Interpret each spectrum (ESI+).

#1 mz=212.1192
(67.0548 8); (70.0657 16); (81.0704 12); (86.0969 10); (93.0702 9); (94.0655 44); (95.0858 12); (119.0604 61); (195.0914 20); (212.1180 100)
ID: Low-mass fragments fit 119.0604 C7H7N2+, 95.0858 C7H11+, 94.0655 C6H8N+, 93.0702 C7H9+, 86.0969 C5H12N+, 81.0704 C6H9+, 70.0657 C4H8N+, 67.0548 C5H7+. Commonly read as 86.0969 (leucine or isoleucine immonium), 70.0657 (proline immonium), though other structures fit. tR 2.3 min.

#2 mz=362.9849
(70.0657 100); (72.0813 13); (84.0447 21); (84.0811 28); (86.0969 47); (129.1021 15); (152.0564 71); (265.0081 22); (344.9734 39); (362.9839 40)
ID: Precursor loses H3PO4 to 265.0081. Low-mass fragments fit 86.0969 C5H12N+, 84.0811 C5H10N+, 84.0447 C4H6NO+, 72.0813 C4H10N+, 70.0657 C4H8N+. Commonly read as 86.0969 (leucine or isoleucine immonium), 84.0811 (lysine or pipecolate immonium), 84.0447 (glutamate or glutamine fragment), though other structures fit. tR 1.1 min.

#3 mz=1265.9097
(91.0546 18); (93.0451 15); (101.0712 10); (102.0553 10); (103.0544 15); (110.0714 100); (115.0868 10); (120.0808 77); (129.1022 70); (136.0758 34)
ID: Low-mass fragments fit 120.0808 C8H10N+, 115.0868 C5H11N2O+, 110.0714 C5H8N3+, 103.0544 C8H7+, 102.0553 C4H8NO2+, 101.0712 C4H9N2O+, 93.0451 C5H5N2+, 91.0546 C7H7+. Commonly read as 120.0808 (phenylalanine immonium), 110.0714 (histidine immonium), 91.0546 (benzyl or tropylium), though other structures fit. tR 2.5 min.

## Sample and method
Sample origin: Mus musculus
MS platform: Q Exactive Plus
Sample: material: oesophagus; time: 17 days after infection; treatment: infected, vehicle (water); method: C8 column, positive mode, Q Exactive Plus; health: acute Chagas disease; strain: C3H/HeJ
Title: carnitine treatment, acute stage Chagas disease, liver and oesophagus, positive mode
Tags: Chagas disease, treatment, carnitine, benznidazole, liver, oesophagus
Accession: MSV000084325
